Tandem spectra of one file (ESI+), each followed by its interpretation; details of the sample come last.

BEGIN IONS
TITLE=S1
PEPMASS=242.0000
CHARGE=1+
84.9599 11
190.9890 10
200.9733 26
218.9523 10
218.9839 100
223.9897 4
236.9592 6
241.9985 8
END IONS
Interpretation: Likely inorganic or metal-containing ion. Estimated probability 0.80. Observed at 0.2 min.

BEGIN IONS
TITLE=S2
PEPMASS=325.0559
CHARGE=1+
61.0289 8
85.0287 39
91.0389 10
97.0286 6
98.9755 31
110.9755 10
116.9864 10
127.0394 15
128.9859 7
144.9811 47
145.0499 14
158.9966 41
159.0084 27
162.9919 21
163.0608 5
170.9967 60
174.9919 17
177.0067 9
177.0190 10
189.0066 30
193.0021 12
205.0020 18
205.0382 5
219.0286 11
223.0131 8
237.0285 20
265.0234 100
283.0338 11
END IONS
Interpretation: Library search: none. No confident formula. By mass alone: 145.0499 C6H9O4+, 127.0394 C6H7O3+, 97.0286 C5H5O2+, 91.0389 C3H7O3+, 85.0287 C4H5O2+, 61.0289 C2H5O2+. Observed at 0.3 min.

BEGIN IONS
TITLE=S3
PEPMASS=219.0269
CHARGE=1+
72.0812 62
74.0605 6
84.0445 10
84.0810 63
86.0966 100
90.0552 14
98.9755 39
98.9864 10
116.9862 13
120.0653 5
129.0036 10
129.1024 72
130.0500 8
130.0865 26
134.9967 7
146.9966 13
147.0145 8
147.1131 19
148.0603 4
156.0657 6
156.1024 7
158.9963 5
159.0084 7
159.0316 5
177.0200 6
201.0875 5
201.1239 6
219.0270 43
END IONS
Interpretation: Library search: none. No confident formula. By mass alone: 130.0500 C5H8NO3+, 90.0552 C3H8NO2+, 84.0445 C4H6NO+, 74.0605 C3H8NO+. Observed at 0.3 min.

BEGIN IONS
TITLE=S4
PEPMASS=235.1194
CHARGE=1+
60.0450 6 C2H6NO+
70.0655 9 C4H8N+ pyrrolinium (proline/pyrrolidine immonium)
82.0528 2
84.0446 5 C4H6NO+
88.0395 2 C3H6NO2+
98.9754 4
106.0501 12
110.0714 22 C5H8N3+ histidine immonium
116.9861 1
130.0499 3
135.0076 1
138.0665 1 C6H8N3O+ (C5H7NO lost)
144.9812 4
145.0165 1
148.0607 1
158.9969 4
162.1028 5 C9H12N3+ (C2H3NO2 lost)
162.9916 2
166.0613 6 C7H8N3O2+ (C4H7N lost)
172.0605 2
174.9911 1
175.0446 2
175.0593 2
177.0075 1
203.0525 2
207.1245 4 C10H15N4O+ (CO lost)
217.0816 1
235.1193 100 C11H15N4O2+ (precursor)
END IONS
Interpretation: Likely Cyclo(his-pro), O=C1C(Cc2cnc[nH]2)N=C(O)C2CCCN12 (C11H14N4O2, [M+H]+). Likely class: Carboxylic acids and derivatives. Estimated probability 0.79. Observed at 0.3 min.
Possible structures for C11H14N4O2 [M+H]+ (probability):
  Cyclo(his-pro), O=C1C(Cc2cnc[nH]2)N=C(O)C2CCCN12 (79%)
  other (21%)

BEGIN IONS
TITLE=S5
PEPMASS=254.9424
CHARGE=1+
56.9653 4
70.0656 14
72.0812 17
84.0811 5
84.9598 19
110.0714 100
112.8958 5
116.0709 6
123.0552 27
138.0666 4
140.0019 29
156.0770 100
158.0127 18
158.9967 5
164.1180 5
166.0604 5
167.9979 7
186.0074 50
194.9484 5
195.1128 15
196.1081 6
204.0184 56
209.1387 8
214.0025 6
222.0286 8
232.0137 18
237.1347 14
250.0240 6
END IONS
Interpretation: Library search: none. No confident formula. Observed at 0.2 min.

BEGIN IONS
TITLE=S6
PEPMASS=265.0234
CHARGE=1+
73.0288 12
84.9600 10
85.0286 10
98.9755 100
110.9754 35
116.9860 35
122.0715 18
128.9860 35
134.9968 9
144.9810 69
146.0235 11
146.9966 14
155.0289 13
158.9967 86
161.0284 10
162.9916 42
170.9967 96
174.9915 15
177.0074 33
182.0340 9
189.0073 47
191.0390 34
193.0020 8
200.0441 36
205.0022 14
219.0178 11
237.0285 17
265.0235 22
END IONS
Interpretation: Probably not a sample metabolite as such: calcium adduct ion, CaC7H13O8+. Estimated probability 0.97. Observed at 0.3 min.

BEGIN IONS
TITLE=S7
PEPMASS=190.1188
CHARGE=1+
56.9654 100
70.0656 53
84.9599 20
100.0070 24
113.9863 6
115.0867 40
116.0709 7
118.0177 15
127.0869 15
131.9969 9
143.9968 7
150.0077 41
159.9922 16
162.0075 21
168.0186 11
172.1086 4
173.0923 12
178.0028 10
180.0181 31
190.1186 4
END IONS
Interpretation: C7H16N3O3+; most likely C7H15N3O3 as [M+H]+. No structure assigned. Much of the strong signal is not assigned to this ion. Observed at 0.2 min.

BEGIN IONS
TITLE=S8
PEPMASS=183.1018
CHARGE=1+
67.0552 5 C5H7+
93.0702 12 C7H9+ (C3H6O3 lost)
95.0493 46 C6H7O+ (C4H8O2 lost)
95.0859 11 C7H11+ (C3H4O3 lost)
97.0653 11 C6H9O+ (C4H6O2 lost)
99.0445 8 C5H7O2+ (C5H8O lost)
113.9639 100
119.0860 6 C9H11+ (CH2O2 + H2O lost)
123.0442 57 C7H7O2+ (C3H8O lost)
123.0807 31
125.0597 26 C7H9O2+ (C3H6O lost)
131.9744 26
137.0965 23 C9H13O+ (CH2O2 lost)
140.0474 10 C7H8O3+•
141.9590 25
147.0816 6
154.9910 6
155.0711 18 C8H11O3+ (C2H4 lost)
159.9699 21
165.0919 23 C10H13O2+ (H2O lost)
177.9581 7
183.1018 8 C10H15O3+ (precursor)
END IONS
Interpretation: C10H15O3+; most likely C10H14O3 as [M+H]+. No structure assigned. Estimated probability 0.81. Observed at 0.0 min.

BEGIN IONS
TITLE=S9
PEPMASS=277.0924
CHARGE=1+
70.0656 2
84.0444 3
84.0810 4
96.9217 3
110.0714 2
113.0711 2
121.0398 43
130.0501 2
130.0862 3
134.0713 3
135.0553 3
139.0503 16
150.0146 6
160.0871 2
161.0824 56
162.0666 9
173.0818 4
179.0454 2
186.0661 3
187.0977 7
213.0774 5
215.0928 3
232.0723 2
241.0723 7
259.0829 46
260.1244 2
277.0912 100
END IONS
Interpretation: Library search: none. No confident formula. Losses from the precursor: H2O to 259.0829, 2 H2O to 241.0723. By mass alone: 161.0824 C8H9N4+, 139.0503 C6H7N2O2+, 84.0810 C5H10N+, 84.0444 C4H6NO+. Observed at 0.3 min.

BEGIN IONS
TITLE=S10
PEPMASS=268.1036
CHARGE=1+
70.0656 9 C4H8N+
108.0556 4 C5H6N3+
110.0715 5 C5H8N3+
112.0870 8 C5H10N3+
130.0976 14
136.0508 15 C6H6N3O+
136.0618 100 C5H6N5+
222.1073 4
268.1059 4 C10H14N5O4+ (precursor)
END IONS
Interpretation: Tentatively Adenosine, Nc1ncnc2c1ncn2C1OC(CO)C(O)C1O or a related isomer (C10H13N5O4, [M+H]+). Estimated probability 0.57. Observed at 0.3 min.
Possible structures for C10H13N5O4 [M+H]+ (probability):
  Adenosine, Nc1ncnc2c1ncn2C1OC(CO)C(O)C1O (16%)
  other (84%)

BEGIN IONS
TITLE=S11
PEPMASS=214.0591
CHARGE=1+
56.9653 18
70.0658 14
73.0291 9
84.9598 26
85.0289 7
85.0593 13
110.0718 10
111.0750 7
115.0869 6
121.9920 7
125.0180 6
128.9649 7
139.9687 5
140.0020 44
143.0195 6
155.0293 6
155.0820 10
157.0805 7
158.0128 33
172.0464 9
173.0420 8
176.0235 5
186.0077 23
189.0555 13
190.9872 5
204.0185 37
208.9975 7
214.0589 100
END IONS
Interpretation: Composition C6H13KN3O3+; not identified further. Another ion of the same compound would help confirm this. Observed at 0.3 min.

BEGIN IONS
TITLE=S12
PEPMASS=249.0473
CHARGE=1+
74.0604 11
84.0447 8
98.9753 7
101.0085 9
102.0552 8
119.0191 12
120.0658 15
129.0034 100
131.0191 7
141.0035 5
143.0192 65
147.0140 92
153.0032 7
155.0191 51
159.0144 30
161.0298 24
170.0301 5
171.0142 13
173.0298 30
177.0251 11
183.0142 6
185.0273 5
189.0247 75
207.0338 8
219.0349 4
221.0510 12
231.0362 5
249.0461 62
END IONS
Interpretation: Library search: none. No confident formula. By mass alone: 102.0552 C4H8NO2+, 84.0447 C4H6NO+, 74.0604 C3H8NO+. Observed at 0.3 min.

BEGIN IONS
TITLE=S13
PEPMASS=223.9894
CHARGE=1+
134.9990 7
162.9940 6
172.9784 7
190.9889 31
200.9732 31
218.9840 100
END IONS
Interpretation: Likely metal adduct ion. Estimated probability 0.58. Observed at 0.2 min.

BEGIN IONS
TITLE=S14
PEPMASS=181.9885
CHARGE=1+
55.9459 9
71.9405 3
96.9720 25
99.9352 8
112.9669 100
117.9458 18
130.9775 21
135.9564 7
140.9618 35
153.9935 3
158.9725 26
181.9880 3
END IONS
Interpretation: Likely inorganic or metal-containing ion. Estimated probability 0.80. Observed at 0.2 min.

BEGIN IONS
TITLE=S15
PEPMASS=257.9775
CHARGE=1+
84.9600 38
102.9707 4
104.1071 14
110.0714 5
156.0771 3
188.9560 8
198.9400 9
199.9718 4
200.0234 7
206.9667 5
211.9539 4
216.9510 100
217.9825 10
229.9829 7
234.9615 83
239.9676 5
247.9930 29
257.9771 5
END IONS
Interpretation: Likely inorganic or metal-containing ion. Estimated probability 0.80. Observed at 0.2 min.

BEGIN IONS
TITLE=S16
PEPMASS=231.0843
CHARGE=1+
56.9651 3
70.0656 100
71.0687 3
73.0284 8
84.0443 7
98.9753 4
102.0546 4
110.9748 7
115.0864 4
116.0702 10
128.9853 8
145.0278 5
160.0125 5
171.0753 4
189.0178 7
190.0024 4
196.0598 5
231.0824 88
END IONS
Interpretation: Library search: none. No confident formula. By mass alone: 84.0443 C4H6NO+, 73.0284 C3H5O2+, 70.0656 C4H8N+. Commonly read as 70.0656 (proline immonium), though other structures fit. Observed at 0.3 min.

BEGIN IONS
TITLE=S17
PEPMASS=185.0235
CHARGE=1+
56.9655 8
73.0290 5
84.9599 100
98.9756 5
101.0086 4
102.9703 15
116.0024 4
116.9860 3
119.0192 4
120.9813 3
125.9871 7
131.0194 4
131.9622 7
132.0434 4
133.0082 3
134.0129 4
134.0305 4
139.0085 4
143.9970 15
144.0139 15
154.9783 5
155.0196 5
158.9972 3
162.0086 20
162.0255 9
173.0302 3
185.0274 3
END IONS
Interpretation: Probably not a sample metabolite as such: calcium adduct ion, CaC5H9N2O3+. Estimated probability 0.64. Observed at 0.2 min.

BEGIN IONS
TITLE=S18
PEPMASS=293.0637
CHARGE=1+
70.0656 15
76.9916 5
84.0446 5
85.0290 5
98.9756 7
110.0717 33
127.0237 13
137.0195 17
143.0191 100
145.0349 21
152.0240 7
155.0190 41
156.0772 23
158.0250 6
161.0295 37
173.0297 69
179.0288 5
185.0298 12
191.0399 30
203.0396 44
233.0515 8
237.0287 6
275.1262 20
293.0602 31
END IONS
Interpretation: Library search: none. No confident formula. By mass alone: 156.0772 C6H10N3O2+, 110.0717 C5H8N3+, 84.0446 C4H6NO+, 70.0656 C4H8N+. Commonly read as 110.0717 (histidine immonium), 70.0656 (proline immonium), though other structures fit. Observed at 0.3 min.

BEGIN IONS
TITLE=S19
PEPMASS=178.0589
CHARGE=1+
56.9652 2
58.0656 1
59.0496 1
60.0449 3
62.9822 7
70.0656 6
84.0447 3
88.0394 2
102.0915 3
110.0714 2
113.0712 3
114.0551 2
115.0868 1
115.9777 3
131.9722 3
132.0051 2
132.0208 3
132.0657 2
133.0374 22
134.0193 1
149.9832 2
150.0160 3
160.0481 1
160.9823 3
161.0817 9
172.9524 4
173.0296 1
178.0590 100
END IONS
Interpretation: [M+Na]+ of C6H9N3O2; best candidate, uncertain: histidine, NC(Cc1c[nH]cn1)C(=O)O. Observed at 0.3 min.

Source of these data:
Organism: Homo sapiens
Instrument: Q Exactive
Material: skin swab
Project: Pharm vs Control Skin study
